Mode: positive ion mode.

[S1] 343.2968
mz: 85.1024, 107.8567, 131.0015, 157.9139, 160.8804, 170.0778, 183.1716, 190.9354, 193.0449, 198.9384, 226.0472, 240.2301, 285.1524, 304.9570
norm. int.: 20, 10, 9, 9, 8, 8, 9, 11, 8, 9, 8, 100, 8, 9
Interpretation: Best ion formula, uncertain: C19H39N2O3+. It comes off at 4.5 min.

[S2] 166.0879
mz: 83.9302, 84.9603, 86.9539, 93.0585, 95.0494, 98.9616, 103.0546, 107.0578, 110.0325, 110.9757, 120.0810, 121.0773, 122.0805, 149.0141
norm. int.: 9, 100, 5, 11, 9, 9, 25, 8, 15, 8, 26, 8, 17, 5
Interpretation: By mass alone: 120.0810 C8H10N+, 103.0546 C8H7+, 95.0494 C6H7O+. Possible markers: 120.0810 (phenylalanine immonium). It comes off at 4.7 min.

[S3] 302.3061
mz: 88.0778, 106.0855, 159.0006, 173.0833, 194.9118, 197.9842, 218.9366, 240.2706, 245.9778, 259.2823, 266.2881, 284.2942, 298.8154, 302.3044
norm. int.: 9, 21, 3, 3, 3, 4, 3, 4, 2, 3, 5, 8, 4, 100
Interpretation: Composition C18H40NO2+; not identified further. It comes off at 5.1 min.

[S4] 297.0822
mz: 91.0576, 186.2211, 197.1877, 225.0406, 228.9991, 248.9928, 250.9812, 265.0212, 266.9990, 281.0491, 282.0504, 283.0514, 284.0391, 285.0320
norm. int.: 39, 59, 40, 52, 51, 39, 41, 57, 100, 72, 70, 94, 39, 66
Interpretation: Likely siloxane background ion. A better scan would help confirm this. It comes off at 5.9 min.

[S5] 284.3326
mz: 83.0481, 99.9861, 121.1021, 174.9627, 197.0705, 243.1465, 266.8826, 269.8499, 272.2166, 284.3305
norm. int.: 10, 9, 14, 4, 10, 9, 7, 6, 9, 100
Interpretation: Best ion formula, uncertain: C19H42N+. A better scan would help confirm this. It comes off at 6.1 min.

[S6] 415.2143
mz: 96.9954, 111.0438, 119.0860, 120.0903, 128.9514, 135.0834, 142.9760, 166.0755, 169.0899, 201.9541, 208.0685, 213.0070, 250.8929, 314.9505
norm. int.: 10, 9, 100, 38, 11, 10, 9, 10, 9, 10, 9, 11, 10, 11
ann: -, C6H7O2+, C9H11+, -, -, -, -, -, -, -, -, -, -, -
Interpretation: Likely formula C24H30O6 ([M+H]+, ion C24H31O6+). A better scan would help confirm this. It comes off at 5.5 min.
Ranked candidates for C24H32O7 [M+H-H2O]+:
COCC(Cc1ccc(OC)c(OC)c1)C(COC)Cc1cc(OC)c2c(c1)OCO2 (14%)
other (86%)

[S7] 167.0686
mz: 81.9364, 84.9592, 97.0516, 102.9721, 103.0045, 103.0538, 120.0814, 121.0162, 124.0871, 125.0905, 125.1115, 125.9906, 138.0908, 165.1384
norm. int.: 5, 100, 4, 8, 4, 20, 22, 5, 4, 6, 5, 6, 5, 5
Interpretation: By mass alone: 103.0538 C8H7+. It comes off at 5.5 min.

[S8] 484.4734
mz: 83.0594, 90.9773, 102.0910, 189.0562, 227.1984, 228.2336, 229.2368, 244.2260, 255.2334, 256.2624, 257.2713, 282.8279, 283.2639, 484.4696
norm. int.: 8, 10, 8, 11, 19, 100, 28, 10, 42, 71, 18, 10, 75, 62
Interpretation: Composition C30H62NO3+; not identified further. A better scan would help confirm this. It comes off at 6.6 min.

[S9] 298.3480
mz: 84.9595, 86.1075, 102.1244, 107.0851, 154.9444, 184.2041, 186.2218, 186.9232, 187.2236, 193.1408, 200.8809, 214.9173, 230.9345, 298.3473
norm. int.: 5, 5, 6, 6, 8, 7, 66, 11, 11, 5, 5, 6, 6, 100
ann: -, -, -, -, -, -, C12H28N+, -, -, -, -, -, -, precursor
Interpretation: Composition C20H44N+; not identified further. A better scan would help confirm this. It comes off at 5.8 min.

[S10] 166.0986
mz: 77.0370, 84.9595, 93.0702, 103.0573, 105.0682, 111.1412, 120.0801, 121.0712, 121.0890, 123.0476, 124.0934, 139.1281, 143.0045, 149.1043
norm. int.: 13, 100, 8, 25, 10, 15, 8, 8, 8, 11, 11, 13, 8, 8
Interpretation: Best ion formula, uncertain: C8H12N3O+. A better scan would help confirm this. Some main peaks are unassigned, so the spectrum may be mixed. It comes off at 5.6 min.

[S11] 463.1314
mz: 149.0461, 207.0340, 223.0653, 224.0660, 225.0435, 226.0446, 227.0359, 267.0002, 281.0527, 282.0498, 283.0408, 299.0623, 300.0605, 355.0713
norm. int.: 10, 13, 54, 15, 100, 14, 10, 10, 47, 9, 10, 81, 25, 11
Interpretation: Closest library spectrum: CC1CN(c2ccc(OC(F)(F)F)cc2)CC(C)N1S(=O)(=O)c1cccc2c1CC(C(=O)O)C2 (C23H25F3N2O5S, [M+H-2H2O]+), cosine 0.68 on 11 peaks; too weak to name it. It comes off at 6.8 min.

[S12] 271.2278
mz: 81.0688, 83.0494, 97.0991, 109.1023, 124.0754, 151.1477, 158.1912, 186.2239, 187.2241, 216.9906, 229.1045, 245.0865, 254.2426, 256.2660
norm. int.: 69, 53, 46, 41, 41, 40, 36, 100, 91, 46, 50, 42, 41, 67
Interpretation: By mass alone: 151.1477 C11H19+, 83.0494 C5H7O+. It comes off at 6.4 min.

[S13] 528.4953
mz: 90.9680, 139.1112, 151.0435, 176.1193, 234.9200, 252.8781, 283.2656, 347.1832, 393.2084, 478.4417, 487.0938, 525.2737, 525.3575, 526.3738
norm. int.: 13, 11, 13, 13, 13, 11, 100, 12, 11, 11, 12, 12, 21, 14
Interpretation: Best ion formula, uncertain: C32H66NO4+. A better scan would help confirm this. Some main peaks are unassigned, so the spectrum may be mixed. It comes off at 6.8 min.

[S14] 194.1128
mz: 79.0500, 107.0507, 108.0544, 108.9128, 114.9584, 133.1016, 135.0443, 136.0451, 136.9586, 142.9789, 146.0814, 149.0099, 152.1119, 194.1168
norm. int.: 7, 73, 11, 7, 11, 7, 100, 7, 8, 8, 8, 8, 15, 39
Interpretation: By mass alone: 146.0814 C6H12NO3+, 133.1016 C10H13+. It comes off at 5.7 min.

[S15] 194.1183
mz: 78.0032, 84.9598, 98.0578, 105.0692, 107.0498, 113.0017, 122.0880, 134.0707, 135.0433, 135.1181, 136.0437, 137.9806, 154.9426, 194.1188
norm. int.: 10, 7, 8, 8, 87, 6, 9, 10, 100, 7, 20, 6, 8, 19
ann: -, -, -, C8H9+, C7H7O+, -, -, -, C8H7O2+, -, -, -, -, precursor
Interpretation: Composition C11H16NO2+; not identified further. A better scan would help confirm this. It comes off at 5.4 min.
Ranked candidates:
(4-carboxyphenyl)methyl-trimethylazanium, C[N+](C)(C)Cc1ccc(C(=O)O)cc1 as [M]+ (13%)
2-phenyl-2-(trimethylazaniumyl)acetate, C[N+](C)(C)C(C(=O)[O-])c1ccccc1 as [M+H]+ (3%)
C[N+](C)(C)CC(=O)c1ccc(O)cc1 as [M]+ (in silico) (3%)
other (81%)

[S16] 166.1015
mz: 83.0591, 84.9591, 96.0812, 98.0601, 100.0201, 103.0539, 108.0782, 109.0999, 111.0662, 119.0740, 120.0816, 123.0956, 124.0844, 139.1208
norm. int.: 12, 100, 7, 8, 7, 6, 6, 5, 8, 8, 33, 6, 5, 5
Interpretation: Unknown. It comes off at 5.0 min.

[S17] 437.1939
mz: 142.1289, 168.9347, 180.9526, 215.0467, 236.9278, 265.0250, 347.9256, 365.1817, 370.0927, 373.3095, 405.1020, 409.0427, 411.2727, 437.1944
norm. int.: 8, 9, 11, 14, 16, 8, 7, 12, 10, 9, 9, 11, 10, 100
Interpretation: Best ion formula, uncertain: C24H30NaO6+. A better scan would help confirm this. It comes off at 5.5 min.

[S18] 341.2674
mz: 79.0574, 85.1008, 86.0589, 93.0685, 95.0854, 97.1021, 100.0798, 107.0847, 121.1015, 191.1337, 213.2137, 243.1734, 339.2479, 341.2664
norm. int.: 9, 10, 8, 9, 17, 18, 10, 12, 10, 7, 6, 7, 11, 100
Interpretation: Best ion formula, uncertain: C20H37O4+. A better scan would help confirm this. It comes off at 6.6 min.

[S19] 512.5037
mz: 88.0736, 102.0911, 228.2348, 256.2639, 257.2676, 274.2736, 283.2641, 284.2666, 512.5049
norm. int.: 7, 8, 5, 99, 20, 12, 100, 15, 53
ann: -, C5H12NO+, -, C16H34NO+, -, C16H36NO2+, C18H35O2+, -, precursor
Interpretation: Composition C32H66NO3+; not identified further. A better scan would help confirm this. It comes off at 6.7 min.

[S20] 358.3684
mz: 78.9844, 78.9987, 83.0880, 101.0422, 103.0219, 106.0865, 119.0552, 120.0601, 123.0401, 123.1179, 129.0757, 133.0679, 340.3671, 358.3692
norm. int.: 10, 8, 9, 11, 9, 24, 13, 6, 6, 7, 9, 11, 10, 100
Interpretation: Best ion formula, uncertain: C22H48NO2+. It comes off at 6.3 min.

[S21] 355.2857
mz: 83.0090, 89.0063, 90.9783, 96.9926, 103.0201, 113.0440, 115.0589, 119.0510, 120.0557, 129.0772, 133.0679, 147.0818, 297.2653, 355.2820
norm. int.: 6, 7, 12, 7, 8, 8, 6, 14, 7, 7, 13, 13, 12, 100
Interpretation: Best ion formula, uncertain: C21H39O4+. A better scan would help confirm this. It comes off at 6.7 min.

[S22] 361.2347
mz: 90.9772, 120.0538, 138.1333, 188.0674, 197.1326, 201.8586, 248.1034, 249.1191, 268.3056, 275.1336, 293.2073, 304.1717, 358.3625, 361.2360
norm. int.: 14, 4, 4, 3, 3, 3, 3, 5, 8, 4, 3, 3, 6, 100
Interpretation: Best ion formula, uncertain: C20H34NaO4+. A better scan would help confirm this. It comes off at 6.4 min.

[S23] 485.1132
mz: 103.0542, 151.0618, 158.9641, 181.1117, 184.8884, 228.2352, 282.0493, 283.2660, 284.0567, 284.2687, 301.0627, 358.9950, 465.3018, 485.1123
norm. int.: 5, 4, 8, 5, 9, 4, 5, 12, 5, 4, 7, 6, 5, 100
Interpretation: Best ion formula, uncertain: C23H21F3N2NaO3S+. Another ion of the same compound would help confirm this. It comes off at 6.8 min.

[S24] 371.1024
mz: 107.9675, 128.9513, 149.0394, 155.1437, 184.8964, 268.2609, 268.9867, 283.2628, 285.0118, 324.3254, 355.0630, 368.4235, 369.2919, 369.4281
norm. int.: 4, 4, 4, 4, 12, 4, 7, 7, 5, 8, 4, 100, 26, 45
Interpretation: Likely siloxane background ion. A better scan would help confirm this. It comes off at 6.8 min.

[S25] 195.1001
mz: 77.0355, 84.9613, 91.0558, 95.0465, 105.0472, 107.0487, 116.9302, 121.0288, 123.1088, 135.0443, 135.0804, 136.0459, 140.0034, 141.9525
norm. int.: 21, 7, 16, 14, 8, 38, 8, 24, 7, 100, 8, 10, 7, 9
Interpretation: Best ion formula, uncertain: C9H16NaO3+. A better scan would help confirm this. Some main peaks are unassigned, so the spectrum may be mixed. It comes off at 5.5 min.

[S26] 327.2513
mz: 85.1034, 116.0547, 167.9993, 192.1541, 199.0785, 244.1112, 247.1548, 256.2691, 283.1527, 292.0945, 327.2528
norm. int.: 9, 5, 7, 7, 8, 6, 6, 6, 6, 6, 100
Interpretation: Best ion formula, uncertain: C18H32N4Na+. Another ion of the same compound would help confirm this. It comes off at 6.5 min.

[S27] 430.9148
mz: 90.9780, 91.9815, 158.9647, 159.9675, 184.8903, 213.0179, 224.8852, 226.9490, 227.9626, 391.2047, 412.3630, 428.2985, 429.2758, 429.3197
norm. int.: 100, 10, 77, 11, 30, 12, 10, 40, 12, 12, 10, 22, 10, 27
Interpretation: Likely inorganic or metal-containing ion. A better scan would help confirm this. It comes off at 6.8 min.

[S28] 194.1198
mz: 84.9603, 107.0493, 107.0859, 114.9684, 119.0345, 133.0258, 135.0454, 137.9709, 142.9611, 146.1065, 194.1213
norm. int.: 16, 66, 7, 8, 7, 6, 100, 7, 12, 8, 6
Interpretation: Best ion formula, uncertain: C11H16NO2+. It comes off at 4.7 min.

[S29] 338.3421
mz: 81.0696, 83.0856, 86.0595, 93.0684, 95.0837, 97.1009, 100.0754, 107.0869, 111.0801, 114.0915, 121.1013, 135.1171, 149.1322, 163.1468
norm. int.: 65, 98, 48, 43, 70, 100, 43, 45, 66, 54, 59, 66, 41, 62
ann: C6H9+, C6H11+, C4H8NO+, -, -, C7H13+, C5H10NO+, -, C7H11O+, C6H12NO+, C9H13+, C10H15+, C11H17+, -
Interpretation: Likely formula C22H43NO ([M+H]+, ion C22H44NO+). Class: Fatty Acyls. It comes off at 6.3 min.

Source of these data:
Acquired on: maXis
Method: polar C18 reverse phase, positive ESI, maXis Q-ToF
Run type: blank
Data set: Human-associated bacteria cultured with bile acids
